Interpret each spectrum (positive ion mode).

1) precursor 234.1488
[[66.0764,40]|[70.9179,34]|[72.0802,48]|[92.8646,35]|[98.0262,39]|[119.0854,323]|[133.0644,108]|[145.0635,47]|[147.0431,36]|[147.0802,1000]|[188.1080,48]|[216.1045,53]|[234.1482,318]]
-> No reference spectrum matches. No confident formula. Eluted at 150 s.

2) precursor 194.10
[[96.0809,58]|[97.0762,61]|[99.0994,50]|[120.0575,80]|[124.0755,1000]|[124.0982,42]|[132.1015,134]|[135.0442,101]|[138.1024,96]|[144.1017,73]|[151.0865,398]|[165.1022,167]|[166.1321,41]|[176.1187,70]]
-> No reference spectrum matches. No confident formula. Eluted at 61 s.

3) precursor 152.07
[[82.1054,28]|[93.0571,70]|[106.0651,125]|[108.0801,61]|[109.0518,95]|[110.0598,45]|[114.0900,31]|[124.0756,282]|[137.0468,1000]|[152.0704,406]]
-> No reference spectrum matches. No confident formula. Eluted at 129 s.

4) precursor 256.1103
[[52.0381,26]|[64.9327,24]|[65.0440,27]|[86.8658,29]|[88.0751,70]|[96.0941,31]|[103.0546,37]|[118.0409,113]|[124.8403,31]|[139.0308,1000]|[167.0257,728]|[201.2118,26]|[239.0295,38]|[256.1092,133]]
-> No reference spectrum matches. No confident formula. Eluted at 138 s.

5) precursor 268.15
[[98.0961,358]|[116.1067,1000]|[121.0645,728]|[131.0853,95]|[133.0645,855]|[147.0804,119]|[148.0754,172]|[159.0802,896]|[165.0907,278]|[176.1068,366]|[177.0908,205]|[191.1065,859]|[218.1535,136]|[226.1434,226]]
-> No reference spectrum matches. No confident formula. Eluted at 295 s.

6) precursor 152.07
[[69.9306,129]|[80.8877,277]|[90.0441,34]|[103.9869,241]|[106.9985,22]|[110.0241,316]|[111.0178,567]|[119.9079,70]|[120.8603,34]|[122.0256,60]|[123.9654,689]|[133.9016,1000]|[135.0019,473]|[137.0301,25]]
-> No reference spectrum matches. No confident formula. Eluted at 105 s.

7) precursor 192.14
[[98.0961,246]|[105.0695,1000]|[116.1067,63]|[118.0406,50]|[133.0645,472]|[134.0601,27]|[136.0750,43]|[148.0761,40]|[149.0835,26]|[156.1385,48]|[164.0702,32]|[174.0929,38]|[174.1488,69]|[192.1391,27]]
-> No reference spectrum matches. No confident formula. Eluted at 99 s.

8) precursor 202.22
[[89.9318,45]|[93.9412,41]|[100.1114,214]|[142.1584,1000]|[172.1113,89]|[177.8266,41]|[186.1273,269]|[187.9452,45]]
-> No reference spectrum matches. No confident formula. Eluted at 330 s.

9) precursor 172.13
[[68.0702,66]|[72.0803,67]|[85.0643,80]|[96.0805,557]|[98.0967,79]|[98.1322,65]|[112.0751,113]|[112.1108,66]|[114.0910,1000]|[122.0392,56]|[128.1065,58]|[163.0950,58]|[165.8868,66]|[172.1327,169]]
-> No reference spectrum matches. No confident formula. Eluted at 75 s.

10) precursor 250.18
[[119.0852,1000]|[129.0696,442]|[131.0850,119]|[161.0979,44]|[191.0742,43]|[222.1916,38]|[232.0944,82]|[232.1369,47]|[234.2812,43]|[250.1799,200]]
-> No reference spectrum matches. No confident formula. Eluted at 250 s.

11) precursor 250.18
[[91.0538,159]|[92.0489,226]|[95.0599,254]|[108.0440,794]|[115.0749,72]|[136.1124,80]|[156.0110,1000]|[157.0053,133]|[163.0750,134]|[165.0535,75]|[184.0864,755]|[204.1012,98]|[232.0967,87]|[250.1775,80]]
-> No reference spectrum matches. No confident formula. Eluted at 191 s.

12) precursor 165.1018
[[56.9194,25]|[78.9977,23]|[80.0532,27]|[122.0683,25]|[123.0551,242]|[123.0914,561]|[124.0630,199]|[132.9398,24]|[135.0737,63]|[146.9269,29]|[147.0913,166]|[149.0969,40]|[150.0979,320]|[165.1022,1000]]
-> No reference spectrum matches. No confident formula. Eluted at 94 s.

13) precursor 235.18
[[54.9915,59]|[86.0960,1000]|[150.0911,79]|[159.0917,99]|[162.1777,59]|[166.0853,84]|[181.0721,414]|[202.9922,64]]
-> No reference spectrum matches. No confident formula. Eluted at 238 s.

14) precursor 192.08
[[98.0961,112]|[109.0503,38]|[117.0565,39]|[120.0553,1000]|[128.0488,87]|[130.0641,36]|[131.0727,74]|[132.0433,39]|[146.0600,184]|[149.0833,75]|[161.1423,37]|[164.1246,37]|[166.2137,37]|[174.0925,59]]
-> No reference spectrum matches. No confident formula. Eluted at 284 s.

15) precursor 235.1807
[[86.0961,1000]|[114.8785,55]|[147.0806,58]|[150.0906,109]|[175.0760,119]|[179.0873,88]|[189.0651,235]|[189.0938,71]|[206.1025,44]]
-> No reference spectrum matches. No confident formula. Eluted at 253 s.

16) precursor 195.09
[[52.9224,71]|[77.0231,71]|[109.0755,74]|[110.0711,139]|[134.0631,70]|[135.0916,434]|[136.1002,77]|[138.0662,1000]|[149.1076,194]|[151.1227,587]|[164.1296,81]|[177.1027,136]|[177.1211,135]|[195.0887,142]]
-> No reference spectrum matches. No confident formula. Eluted at 97 s.

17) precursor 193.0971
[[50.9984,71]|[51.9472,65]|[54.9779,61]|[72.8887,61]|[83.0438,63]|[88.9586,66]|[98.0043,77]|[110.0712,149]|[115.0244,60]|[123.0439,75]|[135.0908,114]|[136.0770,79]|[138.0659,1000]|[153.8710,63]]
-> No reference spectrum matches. No confident formula. Eluted at 170 s.

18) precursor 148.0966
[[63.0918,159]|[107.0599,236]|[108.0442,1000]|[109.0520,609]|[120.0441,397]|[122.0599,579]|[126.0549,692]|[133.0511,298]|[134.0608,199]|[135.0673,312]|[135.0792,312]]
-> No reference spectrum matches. No confident formula. Eluted at 93 s.

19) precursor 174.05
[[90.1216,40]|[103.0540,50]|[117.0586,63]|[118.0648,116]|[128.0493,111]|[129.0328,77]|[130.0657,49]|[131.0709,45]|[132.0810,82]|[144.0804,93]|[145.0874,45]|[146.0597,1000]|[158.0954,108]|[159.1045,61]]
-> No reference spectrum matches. No confident formula. Eluted at 251 s.

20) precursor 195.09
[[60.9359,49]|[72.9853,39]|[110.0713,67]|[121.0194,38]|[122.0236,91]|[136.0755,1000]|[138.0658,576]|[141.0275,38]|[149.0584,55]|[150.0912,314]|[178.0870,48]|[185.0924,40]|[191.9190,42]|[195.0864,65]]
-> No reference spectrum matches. No confident formula. Eluted at 233 s.

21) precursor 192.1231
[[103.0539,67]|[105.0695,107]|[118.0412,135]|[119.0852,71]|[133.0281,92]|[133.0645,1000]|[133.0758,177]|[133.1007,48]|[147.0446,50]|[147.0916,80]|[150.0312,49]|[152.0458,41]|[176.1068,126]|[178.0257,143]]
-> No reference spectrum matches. No confident formula. Eluted at 293 s.

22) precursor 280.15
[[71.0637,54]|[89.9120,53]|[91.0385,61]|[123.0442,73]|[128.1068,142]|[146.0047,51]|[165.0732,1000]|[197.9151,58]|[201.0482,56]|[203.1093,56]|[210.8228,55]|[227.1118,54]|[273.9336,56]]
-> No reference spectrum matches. No confident formula. Eluted at 343 s.

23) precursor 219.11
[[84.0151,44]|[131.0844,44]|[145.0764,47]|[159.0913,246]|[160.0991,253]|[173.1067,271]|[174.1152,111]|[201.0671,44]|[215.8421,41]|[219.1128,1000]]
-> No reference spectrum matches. No confident formula. Eluted at 247 s.

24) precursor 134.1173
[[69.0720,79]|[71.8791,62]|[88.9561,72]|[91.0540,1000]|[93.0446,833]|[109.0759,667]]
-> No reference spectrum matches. No confident formula. Eluted at 57 s.

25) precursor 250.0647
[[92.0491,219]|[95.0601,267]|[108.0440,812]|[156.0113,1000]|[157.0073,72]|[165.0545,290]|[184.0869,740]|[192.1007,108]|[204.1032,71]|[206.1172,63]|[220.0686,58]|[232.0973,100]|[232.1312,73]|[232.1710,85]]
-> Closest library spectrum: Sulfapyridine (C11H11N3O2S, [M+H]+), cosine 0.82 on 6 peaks; too weak to name it. No confident formula. Eluted at 184 s.

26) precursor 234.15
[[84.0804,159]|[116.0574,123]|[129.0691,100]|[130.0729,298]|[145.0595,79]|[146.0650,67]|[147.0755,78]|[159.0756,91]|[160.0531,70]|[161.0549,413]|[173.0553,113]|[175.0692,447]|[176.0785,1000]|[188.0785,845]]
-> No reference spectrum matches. No confident formula. Eluted at 298 s.

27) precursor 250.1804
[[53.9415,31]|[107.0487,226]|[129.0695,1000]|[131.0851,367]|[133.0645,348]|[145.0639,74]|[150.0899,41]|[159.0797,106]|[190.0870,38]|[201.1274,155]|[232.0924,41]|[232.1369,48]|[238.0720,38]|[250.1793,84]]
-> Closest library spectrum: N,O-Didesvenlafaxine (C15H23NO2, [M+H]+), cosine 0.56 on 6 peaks; too weak to name it. No confident formula. Eluted at 286 s.

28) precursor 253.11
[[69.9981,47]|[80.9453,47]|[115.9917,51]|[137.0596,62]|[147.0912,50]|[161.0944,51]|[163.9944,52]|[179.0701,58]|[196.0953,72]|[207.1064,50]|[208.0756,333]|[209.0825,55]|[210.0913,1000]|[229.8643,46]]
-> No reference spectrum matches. No confident formula. Eluted at 275 s.

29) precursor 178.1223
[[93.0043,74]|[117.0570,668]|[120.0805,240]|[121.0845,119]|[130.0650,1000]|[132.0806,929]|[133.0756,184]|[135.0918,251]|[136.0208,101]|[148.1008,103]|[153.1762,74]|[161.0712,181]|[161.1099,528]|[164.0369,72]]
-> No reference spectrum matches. No confident formula. Eluted at 87 s.

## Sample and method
Instrument: LTQ Orbitrap XL
Preparation in this study: LC-HRMS/MS on LTQ Orbitrap XL, positive electrospray ionization mode.
Study design: Non-target screening of polar organic contaminants in Swiss wastewater effluent using high resolution MS/MS.
Material: wastewater effluent
Method: positive mode, LTQ Orbitrap XL
Data set: Characterising Swiss Wastewater with HR-MS/MS 2014
